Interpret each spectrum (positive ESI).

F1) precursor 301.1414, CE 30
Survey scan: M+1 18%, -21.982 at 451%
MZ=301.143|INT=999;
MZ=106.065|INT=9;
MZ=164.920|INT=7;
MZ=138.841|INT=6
Composition C16H22NaO4+; not identified further. Another ion of the same compound would help confirm this. Retention time: 151 s.

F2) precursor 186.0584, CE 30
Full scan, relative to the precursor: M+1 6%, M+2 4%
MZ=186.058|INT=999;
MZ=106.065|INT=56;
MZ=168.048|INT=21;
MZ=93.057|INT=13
Ion formula probably C8H12NO2S+. The call may need more than this one scan. Retention time: 151 s.
Peaks: m/z 186.058 precursor; m/z 168.048 C8H10NOS+ (loss of H2O); m/z 106.065 C7H8N+ (loss of CH4O2S); m/z 93.057 C6H7N+•

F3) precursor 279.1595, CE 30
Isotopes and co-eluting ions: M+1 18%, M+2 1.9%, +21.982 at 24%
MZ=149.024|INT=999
Tentatively Dibutyl phthalate, CCCCOC(=O)c1ccccc1C(=O)OCCCC or a related isomer (C16H22O4, [M+H]+). Retention time: 152 s.
Structure candidates for C16H22O4 [M+H]+, most likely first: Dibutyl phthalate, CCCCOC(=O)c1ccccc1C(=O)OCCCC (0.44); Diisobutyl phthalate, CC(C)COC(=O)c1ccccc1C(=O)OCC(C)C (0.06); Octyl hydrogen phthalate, CCCCCCCCOC(=O)c1ccccc1C(=O)O (0.05); MEHP, CCCCC(CC)COC(=O)c1ccccc1C(=O)O (0.04); other (0.41)
Peaks: m/z 149.024 C8H5O3+

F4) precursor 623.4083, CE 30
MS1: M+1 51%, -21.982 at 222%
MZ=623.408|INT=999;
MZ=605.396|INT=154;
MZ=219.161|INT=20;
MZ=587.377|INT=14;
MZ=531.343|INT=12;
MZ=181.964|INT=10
Ion formula probably C40H56NaO4+. Retention time: 154 s.
Peaks: m/z 623.408 precursor; m/z 605.396 C40H54NaO3+ (loss of H2O)

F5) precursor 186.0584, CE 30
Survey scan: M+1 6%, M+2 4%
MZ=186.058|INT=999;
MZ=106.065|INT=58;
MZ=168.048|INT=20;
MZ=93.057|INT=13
Ion formula probably C8H12NO2S+. The call may need more than this one scan. Retention time: 154 s.
Peaks: m/z 186.058 precursor; m/z 168.048 C8H10NOS+ (loss of H2O); m/z 106.065 C7H8N+ (loss of CH4O2S); m/z 93.057 C6H7N+•

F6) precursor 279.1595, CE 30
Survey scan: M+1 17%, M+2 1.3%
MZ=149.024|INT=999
Tentatively Dibutyl phthalate, CCCCOC(=O)c1ccccc1C(=O)OCCCC or a related isomer (C16H22O4, [M+H]+). Retention time: 155 s.
Structure candidates for C16H22O4 [M+H]+, most likely first: Dibutyl phthalate, CCCCOC(=O)c1ccccc1C(=O)OCCCC (0.44); Diisobutyl phthalate, CC(C)COC(=O)c1ccccc1C(=O)OCC(C)C (0.06); Octyl hydrogen phthalate, CCCCCCCCOC(=O)c1ccccc1C(=O)O (0.05); MEHP, CCCCC(CC)COC(=O)c1ccccc1C(=O)O (0.03); other (0.42)
Peaks: m/z 149.024 C8H5O3+

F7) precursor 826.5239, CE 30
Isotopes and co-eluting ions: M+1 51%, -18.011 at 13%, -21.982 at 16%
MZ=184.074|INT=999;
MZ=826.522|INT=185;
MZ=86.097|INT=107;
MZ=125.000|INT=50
Ion formula probably C44H77NO11P+. Another ion of the same compound would help confirm this. Retention time: 155 s.
Peaks: m/z 826.522 precursor; m/z 184.074 C5H15NO4P+; m/z 125.000 C2H6O4P+; m/z 86.097 C5H12N+

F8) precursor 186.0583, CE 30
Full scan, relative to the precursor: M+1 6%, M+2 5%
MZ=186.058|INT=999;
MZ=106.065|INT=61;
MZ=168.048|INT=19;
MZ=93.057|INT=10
Ion formula probably C8H12NO2S+. The call may need more than this one scan. Retention time: 156 s.
Peaks: m/z 186.058 precursor; m/z 168.048 C8H10NOS+ (loss of H2O); m/z 106.065 C7H8N+ (loss of CH4O2S); m/z 93.057 C6H7N+•

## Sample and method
Organism: Arabidopsis thaliana
Instrument: Thermo Q Exactive HF hybrid Orbitrap
Sample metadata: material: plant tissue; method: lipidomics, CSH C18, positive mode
Project: Arabidopsis Nit1 knockout metabolomics
Repository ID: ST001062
